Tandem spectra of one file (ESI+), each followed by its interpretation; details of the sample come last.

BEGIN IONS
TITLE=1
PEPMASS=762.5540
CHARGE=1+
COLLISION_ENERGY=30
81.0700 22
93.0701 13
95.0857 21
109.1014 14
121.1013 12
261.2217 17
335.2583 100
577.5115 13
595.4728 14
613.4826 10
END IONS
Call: Small ions: 121.1013 C9H13+, 109.1014 C8H13+, 95.0857 C7H11+, 93.0701 C7H9+, 81.0700 C6H9+. Observed at 268 s.

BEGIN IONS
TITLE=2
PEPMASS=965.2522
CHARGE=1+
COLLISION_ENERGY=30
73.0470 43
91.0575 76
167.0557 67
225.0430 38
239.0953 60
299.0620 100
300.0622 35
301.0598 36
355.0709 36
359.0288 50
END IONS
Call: Reads as siloxane background ion. Estimated probability 0.95. Observed at 505 s.

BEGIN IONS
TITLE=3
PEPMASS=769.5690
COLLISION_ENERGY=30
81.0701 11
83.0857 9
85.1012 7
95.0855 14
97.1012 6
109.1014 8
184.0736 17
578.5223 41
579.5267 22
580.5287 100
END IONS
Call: Small ions: 109.1014 C8H13+, 97.1012 C7H13+, 95.0855 C7H11+, 85.1012 C6H13+, 83.0857 C6H11+, 81.0701 C6H9+. Observed at 296 s.

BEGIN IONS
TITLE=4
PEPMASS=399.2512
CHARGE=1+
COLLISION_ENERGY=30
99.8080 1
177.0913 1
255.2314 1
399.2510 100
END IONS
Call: Composition C23H36NaO4+; not identified further. This ion alone may not settle the call. Observed at 201 s.

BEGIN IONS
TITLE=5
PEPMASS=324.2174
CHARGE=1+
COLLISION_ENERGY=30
148.0892 2
149.0236 100 C8H5O3+ (C10H25NO lost)
180.8572 2
205.0867 15
304.1888 4
304.2264 3
END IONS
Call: Likely Dipentyl phthalate, CCCCCOC(=O)c1ccccc1C(=O)OCCCCC or a close isomer (C18H26O4, [M+NH4]+). Likely class: Benzene and substituted derivatives. Estimated probability 0.83. Observed at 288 s.

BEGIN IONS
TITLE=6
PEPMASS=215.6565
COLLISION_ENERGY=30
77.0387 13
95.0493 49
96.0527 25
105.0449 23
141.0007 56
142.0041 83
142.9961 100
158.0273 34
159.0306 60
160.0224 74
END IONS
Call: No annotation. The spectrum may be mixed. Observed at 237 s.

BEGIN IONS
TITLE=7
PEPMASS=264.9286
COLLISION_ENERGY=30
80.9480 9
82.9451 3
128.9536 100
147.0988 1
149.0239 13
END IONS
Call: Reads as inorganic or metal-containing ion. Estimated probability 0.80. Observed at 765 s.

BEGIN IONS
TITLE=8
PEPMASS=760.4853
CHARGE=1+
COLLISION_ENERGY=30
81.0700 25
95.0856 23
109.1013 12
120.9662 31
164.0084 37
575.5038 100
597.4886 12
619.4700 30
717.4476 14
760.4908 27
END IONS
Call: Small ions: 109.1013 C8H13+, 95.0856 C7H11+, 81.0700 C6H9+. Observed at 265 s.

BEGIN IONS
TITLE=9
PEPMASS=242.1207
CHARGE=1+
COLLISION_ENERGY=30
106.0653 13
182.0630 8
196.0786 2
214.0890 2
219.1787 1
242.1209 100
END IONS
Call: Neutral losses: C2H4 to 214.0890, C2H6O to 196.0786. Small ions: 106.0653 C7H8N+. Observed at 529 s.

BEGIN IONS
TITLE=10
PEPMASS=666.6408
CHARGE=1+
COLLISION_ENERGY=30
81.0701 9 C6H9+
95.0857 10 C7H11+
262.2532 28 C18H32N+
280.2638 29 C18H34NO+
298.2744 24 C18H36NO2+
316.2849 11 C18H38NO3+
368.3888 15 C24H50NO+
630.6187 15 C42H80NO2+ (2 H2O lost)
648.6296 100 C42H82NO3+ (H2O lost)
666.6403 25 C42H84NO4+ precursor
END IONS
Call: Tentatively the lipid Cer 42:1;O3 (C42H83NO4, [M+H]+). Estimated probability 0.51. Observed at 453 s.

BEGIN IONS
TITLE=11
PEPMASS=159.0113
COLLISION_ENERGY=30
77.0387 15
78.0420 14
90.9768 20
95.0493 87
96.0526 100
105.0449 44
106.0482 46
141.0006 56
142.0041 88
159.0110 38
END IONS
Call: Composition C6H7O3S+; not identified further. Much of the strong signal is not assigned to this ion. Observed at 490 s.

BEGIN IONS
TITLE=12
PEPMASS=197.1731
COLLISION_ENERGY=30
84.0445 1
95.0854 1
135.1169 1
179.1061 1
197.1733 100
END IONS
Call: Composition C12H22NO+; not identified further. What was isolated is the M+1 isotope of that ion. Estimated probability 0.97. Observed at 259 s.

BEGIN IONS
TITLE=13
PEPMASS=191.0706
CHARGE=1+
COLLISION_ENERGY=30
149.0236 100 C8H5O3+ (C3H6 lost)
END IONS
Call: Composition C11H11O3+; not identified further. A better scan would help confirm this. Estimated probability 0.93. Observed at 571 s.
Structure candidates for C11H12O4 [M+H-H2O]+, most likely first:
- 2-propoxycarbonylbenzoic acid, CCCOC(=O)c1ccccc1C(=O)O (24%)
- other (76%)

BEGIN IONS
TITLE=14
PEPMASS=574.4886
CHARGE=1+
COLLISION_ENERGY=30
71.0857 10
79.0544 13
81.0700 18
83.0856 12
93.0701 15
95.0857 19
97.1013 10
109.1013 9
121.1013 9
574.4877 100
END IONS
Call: Small ions: 121.1013 C9H13+, 109.1013 C8H13+, 97.1013 C7H13+, 95.0857 C7H11+, 93.0701 C7H9+, 83.0856 C6H11+, 81.0700 C6H9+, 79.0544 C6H7+, 71.0857 C5H11+. Observed at 240 s.

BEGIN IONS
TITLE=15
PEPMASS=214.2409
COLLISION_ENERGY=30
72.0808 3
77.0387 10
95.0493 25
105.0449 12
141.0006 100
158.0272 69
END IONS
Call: Unassigned. The spectrum may be mixed. Observed at 477 s.

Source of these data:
Source: Arabidopsis thaliana
Mass spectrometer: Thermo Q Exactive HF hybrid Orbitrap
Material: plant tissue
Method: lipidomics, CSH C18, positive mode
Title: Arabidopsis Nit1 knockout metabolomics
Accession: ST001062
